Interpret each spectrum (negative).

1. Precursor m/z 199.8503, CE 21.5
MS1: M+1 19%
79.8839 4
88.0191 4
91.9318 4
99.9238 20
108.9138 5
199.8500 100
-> Reads as inorganic or metal-containing ion. Retention 26.3 min.

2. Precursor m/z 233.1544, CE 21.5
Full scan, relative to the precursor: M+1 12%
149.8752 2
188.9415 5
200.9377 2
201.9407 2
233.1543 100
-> Reads as inorganic or metal-containing ion. A better scan would help confirm this. Retention 26.4 min.

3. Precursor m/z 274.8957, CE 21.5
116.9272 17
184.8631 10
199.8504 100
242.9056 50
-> Reads as inorganic or metal-containing ion. Retention 26.4 min.

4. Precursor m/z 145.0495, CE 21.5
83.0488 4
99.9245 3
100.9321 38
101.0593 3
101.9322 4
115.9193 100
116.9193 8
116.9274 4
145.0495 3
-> Reads as inorganic or metal-containing ion. The spectrum may be mixed. Retention 26.4 min.

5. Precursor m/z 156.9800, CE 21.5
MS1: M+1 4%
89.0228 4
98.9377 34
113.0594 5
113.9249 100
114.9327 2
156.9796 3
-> Reads as inorganic or metal-containing ion. Retention 26.4 min.

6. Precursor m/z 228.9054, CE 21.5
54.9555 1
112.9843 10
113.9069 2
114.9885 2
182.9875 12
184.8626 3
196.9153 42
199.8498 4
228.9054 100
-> Reads as inorganic or metal-containing ion. Retention 26.4 min.

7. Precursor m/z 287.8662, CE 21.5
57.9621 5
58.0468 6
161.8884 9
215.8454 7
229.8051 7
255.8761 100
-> Reads as inorganic or metal-containing ion. A better scan would help confirm this. Retention 26.4 min.

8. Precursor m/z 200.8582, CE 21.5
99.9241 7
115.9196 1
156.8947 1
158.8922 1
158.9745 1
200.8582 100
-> Reads as inorganic or metal-containing ion. Retention 26.4 min.

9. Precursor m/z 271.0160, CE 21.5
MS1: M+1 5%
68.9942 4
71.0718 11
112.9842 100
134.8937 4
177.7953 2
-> Reads as inorganic or metal-containing ion. Retention 26.4 min.

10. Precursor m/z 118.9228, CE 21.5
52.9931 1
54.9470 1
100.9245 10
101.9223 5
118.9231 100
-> Reads as inorganic or metal-containing ion. The spectrum may be mixed. Retention 26.4 min.

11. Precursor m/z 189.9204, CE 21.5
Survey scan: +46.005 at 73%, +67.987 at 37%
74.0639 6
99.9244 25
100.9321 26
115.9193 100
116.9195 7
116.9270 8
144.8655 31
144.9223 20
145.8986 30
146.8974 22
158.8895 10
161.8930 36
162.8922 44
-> Reads as inorganic or metal-containing ion. Retention 26.4 min.

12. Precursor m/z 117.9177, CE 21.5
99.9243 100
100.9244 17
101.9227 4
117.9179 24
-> Reads as inorganic or metal-containing ion. A better scan would help confirm this. The spectrum may be mixed. Retention 26.4 min.

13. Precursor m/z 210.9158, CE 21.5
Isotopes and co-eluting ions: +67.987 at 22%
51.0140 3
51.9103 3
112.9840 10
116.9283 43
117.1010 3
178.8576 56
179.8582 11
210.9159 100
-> Reads as inorganic or metal-containing ion. Retention 26.4 min.

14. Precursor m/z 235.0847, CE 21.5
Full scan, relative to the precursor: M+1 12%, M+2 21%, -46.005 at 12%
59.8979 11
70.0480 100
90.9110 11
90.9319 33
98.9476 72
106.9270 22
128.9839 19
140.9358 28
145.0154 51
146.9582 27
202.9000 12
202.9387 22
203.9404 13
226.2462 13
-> Reads as inorganic or metal-containing ion. A better scan would help confirm this. Retention 26.4 min.

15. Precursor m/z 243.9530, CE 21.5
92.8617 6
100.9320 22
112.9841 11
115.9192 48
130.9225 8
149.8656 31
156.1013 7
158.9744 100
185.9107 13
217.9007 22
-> Reads as inorganic or metal-containing ion. Retention 26.4 min.

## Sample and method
Organism or sample type: Solanum lycopersicum
Instrument: Thermo Q Exactive Plus Orbitrap
Study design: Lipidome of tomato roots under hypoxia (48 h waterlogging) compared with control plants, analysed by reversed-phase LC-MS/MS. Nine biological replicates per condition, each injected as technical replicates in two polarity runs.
This injection: method: C30 reversed phase, negative mode; treatment: control (no waterlogging); material: roots; strain: Moneymaker; extract: isopropanol/chloroform/methanol lipid extraction
Data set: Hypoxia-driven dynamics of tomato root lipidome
